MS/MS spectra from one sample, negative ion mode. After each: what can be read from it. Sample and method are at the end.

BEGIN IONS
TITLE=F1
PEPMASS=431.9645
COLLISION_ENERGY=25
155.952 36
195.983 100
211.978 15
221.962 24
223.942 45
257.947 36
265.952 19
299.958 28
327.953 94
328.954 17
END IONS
Reads as inorganic or metal-containing ion.

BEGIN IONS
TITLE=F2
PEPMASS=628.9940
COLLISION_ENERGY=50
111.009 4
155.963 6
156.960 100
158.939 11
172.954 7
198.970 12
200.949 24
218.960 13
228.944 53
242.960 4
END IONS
Reads as inorganic or metal-containing ion.

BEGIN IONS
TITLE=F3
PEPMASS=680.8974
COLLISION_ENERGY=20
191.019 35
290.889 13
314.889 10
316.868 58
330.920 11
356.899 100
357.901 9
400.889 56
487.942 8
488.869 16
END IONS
Reads as inorganic or metal-containing ion.

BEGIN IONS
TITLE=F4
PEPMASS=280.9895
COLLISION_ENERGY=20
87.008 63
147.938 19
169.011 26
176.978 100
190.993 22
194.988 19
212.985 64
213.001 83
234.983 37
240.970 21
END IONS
Mass differences fit CH2O2 to 234.983, C3H2O3 to 194.988. By mass alone: 87.008 C3H3O3-.

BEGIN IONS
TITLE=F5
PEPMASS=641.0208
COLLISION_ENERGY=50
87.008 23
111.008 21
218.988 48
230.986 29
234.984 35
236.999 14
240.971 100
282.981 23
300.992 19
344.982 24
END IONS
By mass alone: 111.008 C5H3O3-, 87.008 C3H3O3-.

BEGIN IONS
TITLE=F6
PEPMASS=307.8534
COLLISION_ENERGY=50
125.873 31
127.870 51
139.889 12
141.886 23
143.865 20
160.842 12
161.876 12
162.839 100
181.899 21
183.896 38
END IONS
Reads as inorganic or metal-containing ion.

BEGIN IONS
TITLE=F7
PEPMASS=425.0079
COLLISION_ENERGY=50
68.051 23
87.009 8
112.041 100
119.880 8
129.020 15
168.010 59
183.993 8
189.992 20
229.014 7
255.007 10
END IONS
By mass alone: 129.020 C5H5O4-, 112.041 C5H6NO2-, 87.009 C3H3O3-, 68.051 C4H6N-.

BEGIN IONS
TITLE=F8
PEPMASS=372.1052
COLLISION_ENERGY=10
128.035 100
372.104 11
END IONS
By mass alone: 128.035 C5H6NO3-. Ranked ion formulas (unconfirmed): C14H18N3O9- (71% of fragment height); C15H22N3O4S2- (82% of fragment height). Top candidate: [M-H]- of C14H19N3O9.

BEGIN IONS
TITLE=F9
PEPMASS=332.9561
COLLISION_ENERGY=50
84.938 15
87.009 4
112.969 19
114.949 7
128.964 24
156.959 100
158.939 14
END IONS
Reads as inorganic or metal-containing ion.

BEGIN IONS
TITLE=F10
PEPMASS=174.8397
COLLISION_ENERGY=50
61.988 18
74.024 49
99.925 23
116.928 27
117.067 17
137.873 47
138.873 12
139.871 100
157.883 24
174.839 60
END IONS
Reads as inorganic or metal-containing ion.

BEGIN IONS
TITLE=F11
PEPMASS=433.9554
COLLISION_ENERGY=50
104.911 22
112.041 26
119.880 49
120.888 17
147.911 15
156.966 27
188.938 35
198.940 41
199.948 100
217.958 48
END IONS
Reads as inorganic or metal-containing ion.

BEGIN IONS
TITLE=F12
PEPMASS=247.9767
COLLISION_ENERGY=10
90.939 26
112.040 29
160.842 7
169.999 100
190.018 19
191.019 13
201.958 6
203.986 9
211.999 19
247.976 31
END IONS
Mass differences fit HCl to 211.999.

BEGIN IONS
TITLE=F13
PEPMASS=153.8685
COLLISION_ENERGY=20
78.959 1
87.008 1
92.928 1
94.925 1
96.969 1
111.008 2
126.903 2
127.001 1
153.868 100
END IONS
No confident match or formula.

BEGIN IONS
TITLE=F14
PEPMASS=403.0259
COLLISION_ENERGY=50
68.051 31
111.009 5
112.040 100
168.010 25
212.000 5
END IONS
By mass alone: 112.040 C5H6NO2-, 68.051 C4H6N-.

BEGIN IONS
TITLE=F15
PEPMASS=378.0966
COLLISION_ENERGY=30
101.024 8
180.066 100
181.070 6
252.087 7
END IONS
Ion C15H21ClNO8-, likely [M+Cl]- of C15H21NO8; structure open. Another ion of the same compound would help confirm this.
Peaks:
252.087 C12H14NO5-
180.066 C9H10NO3-
101.024 C4H5O3-

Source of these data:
Source given for the study: Homo sapiens
Dataset: Recurrent unidentified spectra of human plasma (consensus spectra)
